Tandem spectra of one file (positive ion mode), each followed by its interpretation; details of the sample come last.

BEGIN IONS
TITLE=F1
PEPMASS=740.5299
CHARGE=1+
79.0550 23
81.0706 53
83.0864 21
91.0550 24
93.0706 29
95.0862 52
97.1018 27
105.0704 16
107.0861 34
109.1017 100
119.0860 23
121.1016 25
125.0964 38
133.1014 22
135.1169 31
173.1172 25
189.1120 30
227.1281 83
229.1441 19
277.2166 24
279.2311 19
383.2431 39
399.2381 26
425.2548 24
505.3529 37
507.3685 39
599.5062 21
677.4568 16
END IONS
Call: Tentative composition C41H74NO10+. tR 10.6 min.
Fragment ions: 599.5062: C39H67O4+ (C2H7NO6 lost) | 507.3685: C30H51O6+ | 505.3529: C30H49O6+ | 425.2548: C23H37O7+ | 399.2381: C21H35O7+ | 383.2431: C21H35O6+ | 277.2166: C18H29O2+ | 229.1441: C12H21O4+ | 227.1281: C12H19O4+ | 189.1120: C9H17O4+ | 173.1172: C9H17O3+ | 135.1169: C10H15+ | 133.1014: C10H13+ | 125.0964: C8H13O+ | 121.1016: C9H13+ | 119.0860: C9H11+ | 109.1017: C8H13+ | 107.0861: C8H11+ | 105.0704: C8H9+ | 97.1018: C7H13+ | 95.0862: C7H11+ | 93.0706: C7H9+ | 91.0550: C7H7+ | 83.0864: C6H11+ | 81.0706: C6H9+ | 79.0550: C6H7+

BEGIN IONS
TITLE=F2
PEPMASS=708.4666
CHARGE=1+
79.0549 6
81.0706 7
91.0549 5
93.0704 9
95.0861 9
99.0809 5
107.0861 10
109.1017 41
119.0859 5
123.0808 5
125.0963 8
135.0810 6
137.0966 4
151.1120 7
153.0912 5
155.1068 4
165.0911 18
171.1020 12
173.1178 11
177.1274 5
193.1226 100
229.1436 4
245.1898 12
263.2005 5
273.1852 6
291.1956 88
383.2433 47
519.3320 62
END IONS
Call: Tentative composition C39H66NO10+. tR 10.6 min.
Fragment ions: 519.3320: C30H47O7+ (C9H19NO3 lost) | 383.2433: C21H35O6+ | 291.1956: C18H27O3+ | 273.1852: C18H25O2+ | 263.2005: C17H27O2+ | 229.1436: C12H21O4+ | 193.1226: C12H17O2+ | 177.1274: C12H17O+ | 173.1178: C9H17O3+ | 171.1020: C9H15O3+ | 165.0911: C10H13O2+ | 155.1068: C9H15O2+ | 153.0912: C9H13O2+ | 151.1120: C10H15O+ | 137.0966: C9H13O+ | 135.0810: C9H11O+ | 125.0963: C8H13O+ | 123.0808: C8H11O+ | 119.0859: C9H11+ | 109.1017: C8H13+ | 107.0861: C8H11+ | 99.0809: C6H11O+ | 95.0861: C7H11+ | 93.0704: C7H9+ | 91.0549: C7H7+ | 81.0706: C6H9+ | 79.0549: C6H7+

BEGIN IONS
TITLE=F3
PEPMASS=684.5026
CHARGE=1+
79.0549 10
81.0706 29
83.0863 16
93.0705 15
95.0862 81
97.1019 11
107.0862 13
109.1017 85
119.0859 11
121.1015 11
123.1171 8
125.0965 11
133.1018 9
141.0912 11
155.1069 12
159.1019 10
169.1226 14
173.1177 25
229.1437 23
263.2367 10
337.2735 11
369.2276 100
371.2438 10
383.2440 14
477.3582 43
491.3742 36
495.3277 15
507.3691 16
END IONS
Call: Tentative composition C38H70NO9+. tR 10.7 min.
Fragment ions: 507.3691: C30H51O6+ (C8H19NO3 lost) | 491.3742: C30H51O5+ (C8H19NO4 lost) | 477.3582: C29H49O5+ | 383.2440: C21H35O6+ | 371.2438: C20H35O6+ | 369.2276: C20H33O6+ | 229.1437: C12H21O4+ | 173.1177: C9H17O3+ | 169.1226: C10H17O2+ | 159.1019: C8H15O3+ | 155.1069: C9H15O2+ | 141.0912: C8H13O2+ | 133.1018: C10H13+ | 125.0965: C8H13O+ | 123.1171: C9H15+ | 121.1015: C9H13+ | 119.0859: C9H11+ | 109.1017: C8H13+ | 107.0862: C8H11+ | 97.1019: C7H13+ | 95.0862: C7H11+ | 93.0705: C7H9+ | 83.0863: C6H11+ | 81.0706: C6H9+ | 79.0549: C6H7+

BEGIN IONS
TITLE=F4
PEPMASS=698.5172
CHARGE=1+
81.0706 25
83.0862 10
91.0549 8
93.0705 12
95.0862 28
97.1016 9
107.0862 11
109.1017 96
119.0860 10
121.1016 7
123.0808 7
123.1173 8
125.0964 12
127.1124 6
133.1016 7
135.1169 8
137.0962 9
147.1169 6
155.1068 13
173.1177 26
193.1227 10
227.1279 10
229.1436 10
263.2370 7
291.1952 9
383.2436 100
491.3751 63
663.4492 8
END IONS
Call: Low-mass fragments fit 173.1177 C9H17O3+, 155.1068 C9H15O2+, 147.1169 C11H15+, 137.0962 C9H13O+, 135.1169 C10H15+, 133.1016 C10H13+, 127.1124 C8H15O+, 125.0964 C8H13O+, 123.1173 C9H15+, 123.0808 C8H11O+, 121.1016 C9H13+, 119.0860 C9H11+, 109.1017 C8H13+, 107.0862 C8H11+, 97.1016 C7H13+, 95.0862 C7H11+, 93.0705 C7H9+, 91.0549 C7H7+, 83.0862 C6H11+, 81.0706 C6H9+. tR 10.7 min.

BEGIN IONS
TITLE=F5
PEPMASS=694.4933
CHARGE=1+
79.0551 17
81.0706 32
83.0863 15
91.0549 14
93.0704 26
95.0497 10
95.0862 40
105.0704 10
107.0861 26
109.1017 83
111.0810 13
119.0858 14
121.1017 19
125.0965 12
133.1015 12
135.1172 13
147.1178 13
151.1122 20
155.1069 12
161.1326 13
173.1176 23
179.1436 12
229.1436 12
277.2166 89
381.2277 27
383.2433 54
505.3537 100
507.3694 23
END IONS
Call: Low-mass fragments fit 173.1176 C9H17O3+, 161.1326 C12H17+, 155.1069 C9H15O2+, 151.1122 C10H15O+, 147.1178 C11H15+, 135.1172 C10H15+, 133.1015 C10H13+, 125.0965 C8H13O+, 121.1017 C9H13+, 119.0858 C9H11+, 111.0810 C7H11O+, 109.1017 C8H13+, 107.0861 C8H11+, 105.0704 C8H9+, 95.0862 C7H11+, 95.0497 C6H7O+, 93.0704 C7H9+, 91.0549 C7H7+, 83.0863 C6H11+, 81.0706 C6H9+. Tentative formulas, best first: C36H74NO7P2+, score 0.25. tR 10.7 min.

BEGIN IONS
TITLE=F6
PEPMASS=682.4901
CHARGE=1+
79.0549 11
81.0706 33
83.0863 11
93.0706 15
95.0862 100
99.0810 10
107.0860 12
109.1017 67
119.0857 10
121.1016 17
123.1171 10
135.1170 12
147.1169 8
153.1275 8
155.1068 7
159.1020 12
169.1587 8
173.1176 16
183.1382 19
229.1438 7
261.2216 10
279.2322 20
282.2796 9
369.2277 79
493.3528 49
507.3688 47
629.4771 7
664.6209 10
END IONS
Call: Tentative formulas, best first: C38H68NO9+, score 0.82. Top candidate: [M+H]+ of C38H67NO9. If C38H68NO9+: fragments: 507.3688 C30H51O6+, 493.3528 C29H49O6+, 369.2277 C20H33O6+, 282.2796 C18H36NO+, 279.2322 C18H31O2+, 261.2216 C18H29O+, 229.1438 C12H21O4+, 183.1382 C11H19O2+, 173.1176 C9H17O3+, 169.1587 C11H21O+, 159.1020 C8H15O3+, 155.1068 C9H15O2+, 153.1275 C10H17O+, 147.1169 C11H15+, 135.1170 C10H15+, 123.1171 C9H15+, 121.1016 C9H13+, 119.0857 C9H11+, 109.1017 C8H13+, 107.0860 C8H11+, 99.0810 C6H11O+, 95.0862 C7H11+, 93.0706 C7H9+, 83.0863 C6H11+, 81.0706 C6H9+, 79.0549 C6H7+. tR 10.7 min.

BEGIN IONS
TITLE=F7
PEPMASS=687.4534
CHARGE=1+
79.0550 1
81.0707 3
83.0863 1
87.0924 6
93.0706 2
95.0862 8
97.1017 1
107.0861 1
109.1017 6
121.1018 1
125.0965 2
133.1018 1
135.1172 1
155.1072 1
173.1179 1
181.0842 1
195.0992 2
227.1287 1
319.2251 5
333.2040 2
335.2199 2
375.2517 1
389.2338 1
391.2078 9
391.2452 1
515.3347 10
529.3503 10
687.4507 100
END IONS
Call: Low-mass fragments fit 173.1179 C9H17O3+, 155.1072 C9H15O2+, 135.1172 C10H15+, 133.1018 C10H13+, 125.0965 C8H13O+, 121.1018 C9H13+, 109.1017 C8H13+, 107.0861 C8H11+, 97.1017 C7H13+, 95.0862 C7H11+, 93.0706 C7H9+, 87.0924 C4H11N2+, 83.0863 C6H11+, 79.0550 C6H7+. tR 10.7 min.

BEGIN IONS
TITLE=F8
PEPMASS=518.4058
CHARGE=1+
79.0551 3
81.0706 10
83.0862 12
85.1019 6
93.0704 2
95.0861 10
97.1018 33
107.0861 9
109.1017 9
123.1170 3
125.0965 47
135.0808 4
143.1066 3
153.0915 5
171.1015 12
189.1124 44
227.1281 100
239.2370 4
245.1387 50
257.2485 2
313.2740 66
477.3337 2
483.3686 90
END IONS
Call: Tentative composition C28H56NO7+. tR 10.7 min.
Fragment ions: 483.3686: C28H51O6+ (H2O + NH3 lost) | 313.2740: C19H37O3+ | 245.1387: C12H21O5+ | 239.2370: C16H31O+ | 227.1281: C12H19O4+ | 189.1124: C9H17O4+ | 171.1015: C9H15O3+ | 153.0915: C9H13O2+ | 135.0808: C9H11O+ | 125.0965: C8H13O+ | 109.1017: C8H13+ | 107.0861: C8H11+ | 97.1018: C7H13+ | 95.0861: C7H11+ | 85.1019: C6H13+ | 83.0862: C6H11+ | 81.0706: C6H9+

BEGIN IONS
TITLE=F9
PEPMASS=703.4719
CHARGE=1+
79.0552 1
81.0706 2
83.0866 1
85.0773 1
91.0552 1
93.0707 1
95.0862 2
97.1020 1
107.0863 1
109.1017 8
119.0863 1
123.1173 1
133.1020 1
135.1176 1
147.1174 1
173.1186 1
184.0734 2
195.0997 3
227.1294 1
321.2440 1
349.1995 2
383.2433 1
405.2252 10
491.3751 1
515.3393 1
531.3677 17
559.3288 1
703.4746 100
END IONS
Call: Low-mass fragments fit 119.0863 C9H11+, 109.1017 C8H13+, 97.1020 C7H13+, 95.0862 C7H11+, 81.0706 C6H9+. tR 10.7 min.

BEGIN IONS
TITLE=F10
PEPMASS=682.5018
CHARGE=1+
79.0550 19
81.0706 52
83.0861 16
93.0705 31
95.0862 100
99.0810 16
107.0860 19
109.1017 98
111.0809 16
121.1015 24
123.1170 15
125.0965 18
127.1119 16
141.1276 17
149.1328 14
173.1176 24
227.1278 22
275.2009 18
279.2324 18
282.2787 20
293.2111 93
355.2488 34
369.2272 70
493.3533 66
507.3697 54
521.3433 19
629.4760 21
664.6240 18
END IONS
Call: Low-mass fragments fit 173.1176 C9H17O3+, 149.1328 C11H17+, 141.1276 C9H17O+, 127.1119 C8H15O+, 125.0965 C8H13O+, 123.1170 C9H15+, 121.1015 C9H13+, 111.0809 C7H11O+, 109.1017 C8H13+, 107.0860 C8H11+, 99.0810 C6H11O+, 95.0862 C7H11+, 93.0705 C7H9+, 83.0861 C6H11+, 81.0706 C6H9+, 79.0550 C6H7+. tR 10.8 min.

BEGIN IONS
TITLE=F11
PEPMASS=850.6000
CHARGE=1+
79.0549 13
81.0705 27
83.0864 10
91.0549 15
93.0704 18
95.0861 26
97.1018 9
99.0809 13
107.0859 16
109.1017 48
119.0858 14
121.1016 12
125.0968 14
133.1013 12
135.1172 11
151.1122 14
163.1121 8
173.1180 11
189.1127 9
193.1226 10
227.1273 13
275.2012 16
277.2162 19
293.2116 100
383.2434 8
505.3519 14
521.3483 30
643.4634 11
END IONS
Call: Low-mass fragments fit 173.1180 C9H17O3+, 163.1121 C11H15O+, 151.1122 C10H15O+, 135.1172 C10H15+, 133.1013 C10H13+, 125.0968 C8H13O+, 121.1016 C9H13+, 119.0858 C9H11+, 109.1017 C8H13+, 107.0859 C8H11+, 99.0809 C6H11O+, 97.1018 C7H13+, 95.0861 C7H11+, 93.0704 C7H9+, 91.0549 C7H7+, 83.0864 C6H11+, 81.0705 C6H9+, 79.0549 C6H7+. tR 10.8 min.

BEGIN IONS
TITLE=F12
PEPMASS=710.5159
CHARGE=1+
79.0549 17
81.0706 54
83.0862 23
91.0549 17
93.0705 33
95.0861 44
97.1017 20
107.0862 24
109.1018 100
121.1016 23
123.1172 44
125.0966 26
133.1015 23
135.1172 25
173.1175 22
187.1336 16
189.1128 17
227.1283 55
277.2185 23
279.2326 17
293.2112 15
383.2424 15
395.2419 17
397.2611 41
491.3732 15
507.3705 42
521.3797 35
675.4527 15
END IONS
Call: Low-mass fragments fit 173.1175 C9H17O3+, 135.1172 C10H15+, 133.1015 C10H13+, 125.0966 C8H13O+, 123.1172 C9H15+, 121.1016 C9H13+, 109.1018 C8H13+, 107.0862 C8H11+, 97.1017 C7H13+, 95.0861 C7H11+, 93.0705 C7H9+, 91.0549 C7H7+, 83.0862 C6H11+, 81.0706 C6H9+, 79.0549 C6H7+. Often a marker: 91.0549 (benzyl or tropylium); isomers are possible. tR 10.8 min.

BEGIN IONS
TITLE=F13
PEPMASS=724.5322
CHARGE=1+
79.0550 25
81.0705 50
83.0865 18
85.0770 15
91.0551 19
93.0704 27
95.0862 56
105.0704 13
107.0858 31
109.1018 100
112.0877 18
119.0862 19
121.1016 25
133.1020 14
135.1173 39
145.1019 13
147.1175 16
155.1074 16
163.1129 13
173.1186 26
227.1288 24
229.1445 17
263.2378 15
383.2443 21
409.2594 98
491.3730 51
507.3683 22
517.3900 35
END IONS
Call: Low-mass fragments fit 163.1129 C11H15O+, 155.1074 C9H15O2+, 147.1175 C11H15+, 145.1019 C11H13+, 135.1173 C10H15+, 133.1020 C10H13+, 121.1016 C9H13+, 119.0862 C9H11+, 112.0877 C5H10N3+, 109.1018 C8H13+, 107.0858 C8H11+, 105.0704 C8H9+, 95.0862 C7H11+, 93.0704 C7H9+, 81.0705 C6H9+, 79.0550 C6H7+. tR 10.8 min.

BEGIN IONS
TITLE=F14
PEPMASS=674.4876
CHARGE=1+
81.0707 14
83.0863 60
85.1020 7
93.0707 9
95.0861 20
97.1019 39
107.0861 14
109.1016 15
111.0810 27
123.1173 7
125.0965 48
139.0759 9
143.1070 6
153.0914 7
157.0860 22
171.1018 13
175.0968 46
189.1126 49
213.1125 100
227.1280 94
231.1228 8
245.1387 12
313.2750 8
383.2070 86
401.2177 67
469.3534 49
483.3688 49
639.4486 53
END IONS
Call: Tentative composition C36H68NO10+. tR 10.8 min.
Fragment ions: 639.4486: C36H63O9+ (H2O + NH3 lost) | 483.3688: C28H51O6+ (C8H17NO4 lost) | 469.3534: C27H49O6+ | 401.2177: C20H33O8+ | 313.2750: C19H37O3+ | 245.1387: C12H21O5+ | 231.1228: C11H19O5+ | 227.1280: C12H19O4+ | 213.1125: C11H17O4+ | 189.1126: C9H17O4+ | 175.0968: C8H15O4+ | 171.1018: C9H15O3+ | 157.0860: C8H13O3+ | 153.0914: C9H13O2+ | 143.1070: C8H15O2+ | 139.0759: C8H11O2+ | 125.0965: C8H13O+ | 123.1173: C9H15+ | 111.0810: C7H11O+ | 109.1016: C8H13+ | 107.0861: C8H11+ | 97.1019: C7H13+ | 95.0861: C7H11+ | 93.0707: C7H9+ | 85.1020: C6H13+ | 83.0863: C6H11+ | 81.0707: C6H9+

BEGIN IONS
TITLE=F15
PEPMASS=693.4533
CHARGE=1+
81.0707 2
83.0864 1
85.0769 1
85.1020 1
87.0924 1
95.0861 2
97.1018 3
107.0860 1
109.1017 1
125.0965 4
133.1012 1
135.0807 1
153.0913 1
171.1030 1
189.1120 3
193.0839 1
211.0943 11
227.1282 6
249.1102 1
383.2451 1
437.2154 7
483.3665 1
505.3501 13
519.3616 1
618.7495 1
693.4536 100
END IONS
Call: Tentative composition C37H66NaO10+. tR 10.9 min.
Fragment ions: 693.4536: precursor | 505.3501: C28H50NaO6+ (C9H16O4 lost) | 483.3665: C26H52NaO6+ | 437.2154: C21H34NaO8+ | 383.2451: C21H35O6+ | 249.1102: C12H18NaO4+ | 227.1282: C12H19O4+ | 211.0943: C9H16NaO4+ | 193.0839: C9H14NaO3+ | 189.1120: C9H17O4+ | 171.1030: C9H15O3+ | 153.0913: C9H13O2+ | 135.0807: C9H11O+ | 133.1012: C10H13+ | 125.0965: C8H13O+ | 109.1017: C8H13+ | 107.0860: C8H11+ | 97.1018: C7H13+ | 95.0861: C7H11+ | 85.1020: C6H13+ | 83.0864: C6H11+ | 81.0707: C6H9+

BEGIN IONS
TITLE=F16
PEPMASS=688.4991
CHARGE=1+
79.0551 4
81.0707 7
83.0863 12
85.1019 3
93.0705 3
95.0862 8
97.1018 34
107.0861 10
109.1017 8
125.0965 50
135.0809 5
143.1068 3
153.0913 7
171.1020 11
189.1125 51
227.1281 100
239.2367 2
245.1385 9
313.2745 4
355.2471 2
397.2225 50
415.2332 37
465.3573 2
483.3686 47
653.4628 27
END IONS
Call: Tentative composition C37H70NO10+. tR 10.9 min.
Fragment ions: 653.4628: C37H65O9+ (H2O + NH3 lost) | 483.3686: C28H51O6+ | 415.2332: C21H35O8+ | 245.1385: C12H21O5+ | 227.1281: C12H19O4+ | 189.1125: C9H17O4+ | 171.1020: C9H15O3+ | 153.0913: C9H13O2+ | 135.0809: C9H11O+ | 125.0965: C8H13O+ | 109.1017: C8H13+ | 107.0861: C8H11+ | 97.1018: C7H13+ | 95.0862: C7H11+ | 83.0863: C6H11+ | 81.0707: C6H9+

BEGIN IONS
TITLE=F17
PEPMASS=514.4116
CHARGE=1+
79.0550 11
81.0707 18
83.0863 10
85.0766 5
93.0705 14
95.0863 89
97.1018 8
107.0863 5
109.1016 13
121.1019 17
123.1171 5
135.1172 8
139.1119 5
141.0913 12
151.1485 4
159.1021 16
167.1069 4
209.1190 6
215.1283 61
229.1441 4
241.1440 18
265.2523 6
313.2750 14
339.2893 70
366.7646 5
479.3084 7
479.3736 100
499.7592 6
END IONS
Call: Likely formula C29H52O6 ([M+NH4]+, ion C29H56NO6+). This scan alone may not settle the call. tR 10.9 min.
Fragment ions: 479.3736: C29H51O5+ (H2O + NH3 lost) | 313.2750: C19H37O3+ | 241.1440: C13H21O4+ | 229.1441: C12H21O4+ | 215.1283: C11H19O4+ | 167.1069: C10H15O2+ | 159.1021: C8H15O3+ | 141.0913: C8H13O2+ | 139.1119: C9H15O+ | 135.1172: C10H15+ | 123.1171: C9H15+ | 121.1019: C9H13+ | 109.1016: C8H13+ | 107.0863: C8H11+ | 97.1018: C7H13+ | 95.0863: C7H11+ | 93.0705: C7H9+ | 83.0863: C6H11+ | 81.0707: C6H9+ | 79.0550: C6H7+

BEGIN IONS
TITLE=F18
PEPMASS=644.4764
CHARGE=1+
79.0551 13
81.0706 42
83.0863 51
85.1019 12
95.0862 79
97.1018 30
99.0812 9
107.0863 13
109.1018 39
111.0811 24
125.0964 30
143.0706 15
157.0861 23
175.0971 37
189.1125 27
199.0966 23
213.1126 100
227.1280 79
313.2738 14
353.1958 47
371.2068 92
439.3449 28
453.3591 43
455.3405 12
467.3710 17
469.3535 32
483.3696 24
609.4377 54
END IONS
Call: Tentative composition C35H66NO9+. tR 10.9 min.
Fragment ions: 609.4377: C35H61O8+ (H2O + NH3 lost) | 483.3696: C28H51O6+ (C7H15NO3 lost) | 469.3535: C27H49O6+ (C8H17NO3 lost) | 453.3591: C27H49O5+ (C8H17NO4 lost) | 371.2068: C19H31O7+ | 313.2738: C19H37O3+ | 227.1280: C12H19O4+ | 213.1126: C11H17O4+ | 199.0966: C10H15O4+ | 189.1125: C9H17O4+ | 175.0971: C8H15O4+ | 157.0861: C8H13O3+ | 143.0706: C7H11O3+ | 125.0964: C8H13O+ | 111.0811: C7H11O+ | 109.1018: C8H13+ | 107.0863: C8H11+ | 99.0812: C6H11O+ | 97.1018: C7H13+ | 95.0862: C7H11+ | 85.1019: C6H13+ | 83.0863: C6H11+ | 81.0706: C6H9+ | 79.0551: C6H7+

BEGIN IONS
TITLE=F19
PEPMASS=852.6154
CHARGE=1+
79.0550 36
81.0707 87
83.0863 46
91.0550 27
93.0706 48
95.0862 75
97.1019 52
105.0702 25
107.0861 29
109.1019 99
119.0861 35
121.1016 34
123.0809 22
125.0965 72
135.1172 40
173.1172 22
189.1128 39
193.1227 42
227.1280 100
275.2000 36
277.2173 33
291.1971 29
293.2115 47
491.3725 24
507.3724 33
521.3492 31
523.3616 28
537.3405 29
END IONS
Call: Low-mass fragments fit 135.1172 C10H15+, 125.0965 C8H13O+, 123.0809 C8H11O+, 121.1016 C9H13+, 119.0861 C9H11+, 109.1019 C8H13+, 107.0861 C8H11+, 105.0702 C8H9+, 97.1019 C7H13+, 95.0862 C7H11+, 93.0706 C7H9+, 91.0550 C7H7+, 83.0863 C6H11+, 79.0550 C6H7+. Often a marker: 91.0550 (benzyl or tropylium); isomers are possible. tR 10.9 min.

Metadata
Species: Mus musculus
Instrument: Q Exactive
Health: healthy
Method: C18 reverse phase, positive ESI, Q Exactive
Material: feces
Extract: methanol-water (4:1)
Data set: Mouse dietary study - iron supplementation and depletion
Tags: Dietary study, iron, metals
